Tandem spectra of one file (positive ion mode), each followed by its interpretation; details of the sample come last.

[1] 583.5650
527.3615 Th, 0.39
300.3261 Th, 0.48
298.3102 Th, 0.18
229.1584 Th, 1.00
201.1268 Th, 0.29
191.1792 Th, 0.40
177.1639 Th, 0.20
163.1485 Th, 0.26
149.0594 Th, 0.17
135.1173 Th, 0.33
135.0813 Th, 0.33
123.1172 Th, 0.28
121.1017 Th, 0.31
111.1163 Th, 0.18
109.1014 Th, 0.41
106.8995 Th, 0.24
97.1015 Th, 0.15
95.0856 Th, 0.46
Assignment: By mass alone: 163.1485 C12H19+, 135.1173 C10H15+, 123.1172 C9H15+, 121.1017 C9H13+, 111.1163 C8H15+, 109.1014 C8H13+, 97.1015 C7H13+, 95.0856 C7H11+. No formula scored well. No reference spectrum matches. It comes off at 65.0 min.

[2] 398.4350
398.4366 Th, 1.00 [C26H56NO+ (precursor)]
356.3895 Th, 0.02
354.4104 Th, 0.02
338.3786 Th, 0.08 [C23H48N+ (loss of C3H8O)]
328.3582 Th, 0.52 [C21H46NO+ (loss of C5H10)]
312.3630 Th, 0.05 [C21H46N+ (loss of C5H10O)]
311.3555 Th, 0.07
310.3474 Th, 0.68 [C21H44N+ (loss of C5H12O)]
296.3328 Th, 0.02
Assignment: Ion formula C26H56NO+; adduct and structure open. A better scan would help confirm this. It comes off at 65.7 min.

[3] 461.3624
341.8015 Th, 0.04
255.9343 Th, 0.03
255.1214 Th, 0.08
191.1798 Th, 0.05 [C14H23+]
181.0840 Th, 0.03
151.1470 Th, 0.04 [C11H19+]
149.0234 Th, 1.00 [C8H5O3+]
137.1324 Th, 0.06 [C10H17+]
123.1161 Th, 0.06 [C9H15+]
121.1011 Th, 0.07 [C9H13+]
109.1015 Th, 0.13 [C8H13+]
95.0857 Th, 0.11 [C7H11+]
Assignment: Tentative composition C29H49O4+. It comes off at 66.4 min.
Candidates for C29H48O4 [M+H]+, with the chance of each: 1-O-decyl 2-O-undecyl benzene-1,2-dicarboxylate, CCCCCCCCCCCOC(=O)c1ccccc1C(=O)OCCCCCCCCCC 0.18; other 0.82

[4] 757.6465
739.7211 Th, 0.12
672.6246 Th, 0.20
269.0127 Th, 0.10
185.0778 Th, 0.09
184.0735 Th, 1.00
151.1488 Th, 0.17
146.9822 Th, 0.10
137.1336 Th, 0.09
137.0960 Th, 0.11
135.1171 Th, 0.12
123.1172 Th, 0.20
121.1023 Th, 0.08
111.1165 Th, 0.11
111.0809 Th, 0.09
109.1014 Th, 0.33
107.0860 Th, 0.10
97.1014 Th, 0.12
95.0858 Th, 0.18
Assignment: By mass alone: 151.1488 C11H19+, 137.1336 C10H17+, 135.1171 C10H15+, 123.1172 C9H15+, 121.1023 C9H13+, 111.1165 C8H15+, 109.1014 C8H13+, 107.0860 C8H11+, 97.1014 C7H13+, 95.0858 C7H11+. No formula scored well. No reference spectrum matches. It comes off at 65.5 min.

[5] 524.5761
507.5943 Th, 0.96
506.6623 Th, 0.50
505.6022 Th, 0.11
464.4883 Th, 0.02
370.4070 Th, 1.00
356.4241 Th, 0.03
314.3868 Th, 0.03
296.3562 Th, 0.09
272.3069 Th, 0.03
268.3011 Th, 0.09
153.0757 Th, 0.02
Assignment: Tentative composition C35H74NO+. It comes off at 65.2 min.

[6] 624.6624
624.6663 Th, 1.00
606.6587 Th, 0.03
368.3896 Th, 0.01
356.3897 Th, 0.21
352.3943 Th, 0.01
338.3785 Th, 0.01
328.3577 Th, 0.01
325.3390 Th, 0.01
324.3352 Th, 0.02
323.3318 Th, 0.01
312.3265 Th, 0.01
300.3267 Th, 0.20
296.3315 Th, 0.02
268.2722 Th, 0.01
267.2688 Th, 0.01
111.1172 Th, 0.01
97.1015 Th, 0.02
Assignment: By mass alone: 97.1015 C7H13+. Candidate ion formulas, none certain: C41H86NO2+ (86% of fragment height). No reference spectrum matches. It comes off at 65.6 min.

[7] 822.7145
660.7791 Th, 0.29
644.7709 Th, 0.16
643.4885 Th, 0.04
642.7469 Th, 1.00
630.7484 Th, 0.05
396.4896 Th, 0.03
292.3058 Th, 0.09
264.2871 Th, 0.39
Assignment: Ion formula C50H96NO7+; adduct and structure open. A better scan would help confirm this. Some main peaks are unassigned, so the spectrum may be mixed. It comes off at 65.0 min.

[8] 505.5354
505.5357 Th, 1.00 [C35H69O+ (precursor)]
295.2984 Th, 0.11 [C20H39O+]
253.2527 Th, 0.13 [C17H33O+]
236.2367 Th, 0.12
211.2062 Th, 0.12 [C14H27O+]
193.1952 Th, 0.15 [C14H25+]
169.1584 Th, 0.17 [C11H21O+]
165.1637 Th, 0.32 [C12H21+]
151.1482 Th, 0.70 [C11H19+]
141.1273 Th, 0.16 [C9H17O+]
137.1325 Th, 0.46 [C10H17+]
125.1326 Th, 0.19 [C9H17+]
123.1170 Th, 0.86 [C9H15+]
111.1170 Th, 0.61 [C8H15+]
109.1013 Th, 0.99 [C8H13+]
99.0806 Th, 0.26 [C6H11O+]
97.1013 Th, 0.55 [C7H13+]
95.0857 Th, 0.64 [C7H11+]
Assignment: Ion C35H69O+, likely [M+H]+ of C35H68O; structure open. It comes off at 65.3 min.
Candidates for C35H68O [M+H]+, with the chance of each: pentatriacont-26-en-2-one, CCCCCCCCC=CCCCCCCCCCCCCCCCCCCCCCCCC(C)=O 0.07; pentatriacont-9-en-18-one, CCCCCCCCC=CCCCCCCCC(=O)CCCCCCCCCCCCCCCCC 0.06; other 0.87

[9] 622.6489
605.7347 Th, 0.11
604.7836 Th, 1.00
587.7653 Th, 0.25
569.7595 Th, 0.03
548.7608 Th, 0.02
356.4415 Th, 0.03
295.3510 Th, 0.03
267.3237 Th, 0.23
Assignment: Ion formula C41H84NO2+; adduct and structure open. A better scan would help confirm this. Some main peaks are unassigned, so the spectrum may be mixed. It comes off at 66.1 min.

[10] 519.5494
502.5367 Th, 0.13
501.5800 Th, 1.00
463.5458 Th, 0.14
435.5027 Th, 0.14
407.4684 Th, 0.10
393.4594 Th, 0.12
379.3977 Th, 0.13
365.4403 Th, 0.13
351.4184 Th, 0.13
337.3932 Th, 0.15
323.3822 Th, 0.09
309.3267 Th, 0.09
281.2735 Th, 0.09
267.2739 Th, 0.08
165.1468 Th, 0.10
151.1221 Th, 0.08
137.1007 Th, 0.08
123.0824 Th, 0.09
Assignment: Tentative composition C36H71O+. A better scan would help confirm this. Some main peaks are unassigned, so the spectrum may be mixed. It comes off at 65.9 min.

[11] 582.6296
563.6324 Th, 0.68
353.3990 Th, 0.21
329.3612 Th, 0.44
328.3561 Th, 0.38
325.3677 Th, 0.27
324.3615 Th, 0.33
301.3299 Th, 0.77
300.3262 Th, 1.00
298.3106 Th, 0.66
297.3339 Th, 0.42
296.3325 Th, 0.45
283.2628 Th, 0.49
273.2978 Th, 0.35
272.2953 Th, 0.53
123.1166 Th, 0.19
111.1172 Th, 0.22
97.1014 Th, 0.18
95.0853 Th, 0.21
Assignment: By mass alone: 111.1172 C8H15+, 97.1014 C7H13+. No formula scored well. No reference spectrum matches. It comes off at 66.2 min.

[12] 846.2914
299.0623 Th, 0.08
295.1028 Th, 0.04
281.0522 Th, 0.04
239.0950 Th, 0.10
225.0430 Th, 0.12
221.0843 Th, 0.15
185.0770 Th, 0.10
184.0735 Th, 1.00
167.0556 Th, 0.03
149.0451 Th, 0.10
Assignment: Reads as siloxane background ion. A better scan would help confirm this. It comes off at 66.0 min.

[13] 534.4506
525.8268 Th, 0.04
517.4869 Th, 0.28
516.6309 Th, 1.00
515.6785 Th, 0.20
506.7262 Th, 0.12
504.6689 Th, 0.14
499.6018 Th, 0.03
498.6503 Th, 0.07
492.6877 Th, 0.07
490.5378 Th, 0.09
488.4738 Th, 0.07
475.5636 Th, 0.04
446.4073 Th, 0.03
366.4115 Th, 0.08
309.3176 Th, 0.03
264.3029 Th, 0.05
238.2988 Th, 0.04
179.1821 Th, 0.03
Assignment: Tentative composition C33H60NO4+. A better scan would help confirm this. It comes off at 66.3 min.

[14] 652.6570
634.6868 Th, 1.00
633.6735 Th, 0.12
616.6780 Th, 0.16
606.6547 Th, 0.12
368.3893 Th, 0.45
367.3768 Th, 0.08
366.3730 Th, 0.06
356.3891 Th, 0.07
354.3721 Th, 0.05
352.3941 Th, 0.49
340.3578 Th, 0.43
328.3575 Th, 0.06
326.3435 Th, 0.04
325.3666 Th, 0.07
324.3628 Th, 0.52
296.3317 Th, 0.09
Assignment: Mass differences fit HCl to 616.6780, CH2O2 to 606.6547. No formula scored well. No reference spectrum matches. It comes off at 65.3 min.

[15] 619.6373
601.6295 Th, 0.26 [C42H81O+ (loss of H2O)]
165.1638 Th, 0.18 [C12H21+]
163.1481 Th, 0.23 [C12H19+]
151.1481 Th, 0.32 [C11H19+]
149.1322 Th, 0.34 [C11H17+]
139.1116 Th, 0.17 [C9H15O+]
137.1329 Th, 0.35 [C10H17+]
135.1170 Th, 0.24 [C10H15+]
125.1323 Th, 0.26 [C9H17+]
123.1170 Th, 0.71 [C9H15+]
121.1012 Th, 0.33 [C9H13+]
111.1171 Th, 0.49 [C8H15+]
111.0804 Th, 0.22 [C7H11O+]
109.1014 Th, 0.94 [C8H13+]
107.0858 Th, 0.22 [C8H11+]
99.0807 Th, 0.23 [C6H11O+]
97.1014 Th, 1.00 [C7H13+]
95.0858 Th, 0.65 [C7H11+]
Assignment: Ion C42H83O2+, likely [M+H]+ of C42H82O2; structure open. It comes off at 66.5 min.

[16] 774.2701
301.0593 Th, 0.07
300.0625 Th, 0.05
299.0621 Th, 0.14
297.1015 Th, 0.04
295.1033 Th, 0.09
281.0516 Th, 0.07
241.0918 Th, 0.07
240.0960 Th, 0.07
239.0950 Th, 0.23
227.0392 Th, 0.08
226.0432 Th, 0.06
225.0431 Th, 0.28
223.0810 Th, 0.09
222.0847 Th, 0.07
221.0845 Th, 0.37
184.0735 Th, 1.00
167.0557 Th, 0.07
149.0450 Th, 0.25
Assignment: Reads as siloxane background ion. It comes off at 64.9 min.

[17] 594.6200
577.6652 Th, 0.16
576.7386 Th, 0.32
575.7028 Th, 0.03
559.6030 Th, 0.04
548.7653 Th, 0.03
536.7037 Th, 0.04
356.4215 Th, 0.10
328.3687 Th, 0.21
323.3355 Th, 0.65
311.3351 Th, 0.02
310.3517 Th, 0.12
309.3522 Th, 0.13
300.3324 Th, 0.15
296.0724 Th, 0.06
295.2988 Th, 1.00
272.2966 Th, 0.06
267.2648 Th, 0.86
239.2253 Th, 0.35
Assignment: Tentative composition C39H80NO2+. It comes off at 65.2 min.

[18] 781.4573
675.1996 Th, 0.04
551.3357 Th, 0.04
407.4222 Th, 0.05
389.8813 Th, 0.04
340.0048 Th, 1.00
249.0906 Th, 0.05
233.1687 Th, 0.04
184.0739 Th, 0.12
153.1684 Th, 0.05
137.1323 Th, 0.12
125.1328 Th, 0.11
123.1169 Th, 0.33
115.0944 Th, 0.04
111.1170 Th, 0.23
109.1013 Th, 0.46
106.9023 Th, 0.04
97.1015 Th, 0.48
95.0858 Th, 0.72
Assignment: By mass alone: 125.1328 C9H17+, 123.1169 C9H15+, 111.1170 C8H15+, 109.1013 C8H13+, 97.1015 C7H13+, 95.0858 C7H11+. No formula scored well. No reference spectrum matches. It comes off at 65.5 min.

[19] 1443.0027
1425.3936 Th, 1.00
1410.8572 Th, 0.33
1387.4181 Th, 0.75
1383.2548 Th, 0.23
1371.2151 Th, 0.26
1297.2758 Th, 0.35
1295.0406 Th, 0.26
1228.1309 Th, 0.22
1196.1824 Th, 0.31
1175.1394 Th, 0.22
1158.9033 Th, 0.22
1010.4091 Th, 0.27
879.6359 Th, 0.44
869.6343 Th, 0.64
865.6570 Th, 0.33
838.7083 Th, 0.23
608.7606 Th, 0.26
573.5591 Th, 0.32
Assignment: Tentative composition C79H146NO17P2+. A better scan would help confirm this. Some main peaks are unassigned, so the spectrum may be mixed. It comes off at 65.0 min.

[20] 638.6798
638.6877 Th, 1.00 [C42H88NO2+ (precursor)]
620.6429 Th, 0.18
604.6410 Th, 0.08 [C41H82NO+ (loss of CH6O)]
583.4332 Th, 0.13
366.3764 Th, 0.15
338.3405 Th, 0.14 [C22H44NO+]
324.3276 Th, 0.08 [C21H42NO+]
311.2954 Th, 0.68 [C20H39O2+]
310.3110 Th, 0.19 [C20H40NO+]
283.2633 Th, 0.66 [C18H35O2+]
282.3140 Th, 0.09 [C19H40N+]
217.1219 Th, 0.08
184.0730 Th, 0.08
123.1172 Th, 0.16 [C9H15+]
111.1173 Th, 0.11 [C8H15+]
109.1014 Th, 0.18 [C8H13+]
97.1009 Th, 0.15 [C7H13+]
95.0856 Th, 0.17 [C7H11+]
Assignment: Ion C42H88NO2+, likely [M+H]+ of C42H87NO2; structure open. A better scan would help confirm this. It comes off at 66.4 min.

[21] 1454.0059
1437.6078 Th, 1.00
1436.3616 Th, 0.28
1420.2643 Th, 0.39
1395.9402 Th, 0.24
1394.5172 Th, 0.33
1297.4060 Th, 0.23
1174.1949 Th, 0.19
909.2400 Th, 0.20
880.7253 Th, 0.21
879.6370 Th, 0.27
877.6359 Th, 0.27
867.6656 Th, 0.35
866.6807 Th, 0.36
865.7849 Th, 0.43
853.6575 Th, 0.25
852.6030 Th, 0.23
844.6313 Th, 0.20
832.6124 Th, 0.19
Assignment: Tentative composition C81H147O17P2+. Another ion of the same compound would help confirm this. Some main peaks are unassigned, so the spectrum may be mixed. It comes off at 66.1 min.

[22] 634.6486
616.6437 Th, 0.59 [C42H82NO+ (loss of H2O)]
606.6550 Th, 0.20 [C41H84NO+ (loss of CO)]
592.6397 Th, 0.15 [C40H82NO+ (loss of C2H2O)]
578.5148 Th, 0.59
368.3893 Th, 0.64 [C24H50NO+]
284.2960 Th, 0.44 [C18H38NO+]
283.2827 Th, 0.20
282.2789 Th, 0.21 [C18H36NO+]
266.2862 Th, 0.43 [C18H36N+]
265.2722 Th, 1.00
264.2688 Th, 0.83 [C18H34N+]
252.2683 Th, 0.14 [C17H34N+]
133.0861 Th, 0.19
123.1170 Th, 0.23 [C9H15+]
111.1171 Th, 0.17 [C8H15+]
109.1013 Th, 0.25 [C8H13+]
97.1014 Th, 0.20 [C7H13+]
95.0858 Th, 0.31 [C7H11+]
Assignment: Tentative composition C42H84NO2+. It comes off at 66.3 min.

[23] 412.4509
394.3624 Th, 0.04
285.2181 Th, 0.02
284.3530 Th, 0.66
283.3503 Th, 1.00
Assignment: Ion formula C27H58NO+; adduct and structure open. A better scan would help confirm this. Some main peaks are unassigned, so the spectrum may be mixed. It comes off at 66.2 min.

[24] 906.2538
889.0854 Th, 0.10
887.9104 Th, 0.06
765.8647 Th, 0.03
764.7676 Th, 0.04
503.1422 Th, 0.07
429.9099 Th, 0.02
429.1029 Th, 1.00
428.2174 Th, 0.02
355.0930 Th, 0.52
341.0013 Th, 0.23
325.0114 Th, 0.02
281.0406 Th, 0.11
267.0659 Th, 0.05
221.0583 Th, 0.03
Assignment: Reads as siloxane background ion. A better scan would help confirm this. It comes off at 66.0 min.

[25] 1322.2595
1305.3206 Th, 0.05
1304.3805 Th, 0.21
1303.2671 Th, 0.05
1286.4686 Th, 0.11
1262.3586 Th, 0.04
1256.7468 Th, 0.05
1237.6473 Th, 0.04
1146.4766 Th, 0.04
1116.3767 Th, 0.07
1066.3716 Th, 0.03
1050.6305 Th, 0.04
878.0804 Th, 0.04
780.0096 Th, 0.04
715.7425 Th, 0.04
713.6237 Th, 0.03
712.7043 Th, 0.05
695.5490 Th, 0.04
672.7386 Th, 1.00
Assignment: Tentative composition C84H166N2NaO6+. Another ion of the same compound would help confirm this. Some main peaks are unassigned, so the spectrum may be mixed. It comes off at 65.4 min.

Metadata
Species: Homo sapiens
Instrument: LTQ Orbitrap Velos
Material: primary lung fibroblasts
Method: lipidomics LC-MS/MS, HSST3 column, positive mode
Time: 24 h
Treatment: mock infection (control)
Study: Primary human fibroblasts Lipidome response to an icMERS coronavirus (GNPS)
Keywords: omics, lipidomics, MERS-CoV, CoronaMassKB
